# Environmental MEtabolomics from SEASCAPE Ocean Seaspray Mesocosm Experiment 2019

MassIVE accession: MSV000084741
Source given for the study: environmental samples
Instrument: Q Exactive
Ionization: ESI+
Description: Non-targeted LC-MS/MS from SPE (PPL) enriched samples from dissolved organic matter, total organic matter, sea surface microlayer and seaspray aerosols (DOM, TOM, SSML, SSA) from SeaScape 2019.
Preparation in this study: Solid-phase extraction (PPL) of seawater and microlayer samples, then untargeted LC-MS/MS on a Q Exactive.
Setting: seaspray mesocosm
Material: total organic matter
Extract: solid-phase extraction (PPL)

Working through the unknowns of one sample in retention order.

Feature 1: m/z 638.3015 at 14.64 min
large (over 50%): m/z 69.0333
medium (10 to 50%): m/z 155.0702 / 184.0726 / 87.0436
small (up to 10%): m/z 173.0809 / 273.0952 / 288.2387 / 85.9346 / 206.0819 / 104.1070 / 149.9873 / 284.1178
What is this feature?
[M+NH4]+ of C28H44O15, probably CC(O)CC(=O)OC(C)CC(=O)OC(C)CC(=O)OC(C)CC(=O)OC(C)CC(=O)OC(C)CC(=O)OC(C)CC(=O)O. (p = 0.75).
Structure candidates for C28H44O15 [M+NH4]+, most likely first: CC(O)CC(=O)OC(C)CC(=O)OC(C)CC(=O)OC(C)CC(=O)OC(C)CC(=O)OC(C)CC(=O)OC(C)CC(=O)O: 75%; none of these: 25%

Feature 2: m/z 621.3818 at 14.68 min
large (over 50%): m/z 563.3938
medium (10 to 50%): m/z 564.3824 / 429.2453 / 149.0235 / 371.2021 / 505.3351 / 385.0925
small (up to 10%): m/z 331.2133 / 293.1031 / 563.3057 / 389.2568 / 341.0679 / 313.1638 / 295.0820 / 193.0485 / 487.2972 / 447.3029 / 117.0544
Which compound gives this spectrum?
Ion formula C29H58NaO12+; adduct and structure open. This ion alone may not settle the call.

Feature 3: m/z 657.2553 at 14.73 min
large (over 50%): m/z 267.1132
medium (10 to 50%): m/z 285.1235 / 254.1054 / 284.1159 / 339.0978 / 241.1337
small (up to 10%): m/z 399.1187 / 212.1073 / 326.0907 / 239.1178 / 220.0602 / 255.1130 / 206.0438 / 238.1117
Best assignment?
Ion formula probably C35H37N4O9+. Class: Tetrapyrroles and derivatives. (p = 0.69)

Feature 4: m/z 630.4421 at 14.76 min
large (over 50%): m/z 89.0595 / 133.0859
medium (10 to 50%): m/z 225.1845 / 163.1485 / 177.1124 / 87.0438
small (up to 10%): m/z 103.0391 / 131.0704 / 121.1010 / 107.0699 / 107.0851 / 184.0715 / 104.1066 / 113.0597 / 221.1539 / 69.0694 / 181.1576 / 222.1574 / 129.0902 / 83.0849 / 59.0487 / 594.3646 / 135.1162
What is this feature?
Assigned ions: 225.1845 C14H25O2+, 133.0859 C6H13O3+, 89.0595 C4H9O2+. Tentatively CCCCCCCCCC(=O)OCCOCCOCCOCCOCCOCCOCCOCCOCCOCCO or a related isomer (C30H60O12, [M+NH4]+). (p = 0.50)

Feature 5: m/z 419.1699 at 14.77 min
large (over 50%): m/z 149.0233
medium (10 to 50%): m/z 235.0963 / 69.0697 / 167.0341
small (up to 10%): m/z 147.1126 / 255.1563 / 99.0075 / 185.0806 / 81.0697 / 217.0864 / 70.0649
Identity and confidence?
Ion formula probably C22H27O8+. (p = 0.66)

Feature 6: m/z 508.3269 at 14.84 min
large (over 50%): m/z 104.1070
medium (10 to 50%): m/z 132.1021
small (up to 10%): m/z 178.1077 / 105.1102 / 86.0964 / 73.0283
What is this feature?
Likely CCC=CCC=CCC=CCC=CCC=CCC(=O)OCC(O)COC(OCC[N+](C)(C)C)C(=O)[O-] or a close isomer (C28H45NO7, [M+H]+). (p = 0.71).
Structure candidates for C28H45NO7 [M+H]+, most likely first: CCC=CCC=CCC=CCC=CCC=CCC(=O)OCC(O)COC(OCC[N+](C)(C)C)C(=O)[O-]: 71%; none of these: 29%

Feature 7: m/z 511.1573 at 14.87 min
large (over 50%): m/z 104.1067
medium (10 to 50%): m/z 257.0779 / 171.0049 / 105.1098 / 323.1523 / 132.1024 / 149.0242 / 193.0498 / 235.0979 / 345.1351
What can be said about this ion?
Ion formula C25H28NaO10+; adduct and structure open. This ion alone may not settle the call.

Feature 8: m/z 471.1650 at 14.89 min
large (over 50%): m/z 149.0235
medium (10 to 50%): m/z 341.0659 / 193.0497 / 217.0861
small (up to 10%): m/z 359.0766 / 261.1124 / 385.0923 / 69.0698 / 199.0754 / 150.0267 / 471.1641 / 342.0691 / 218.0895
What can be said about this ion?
Ion formula probably C25H27O9+. Possibly formed in the source. (p = 0.59)
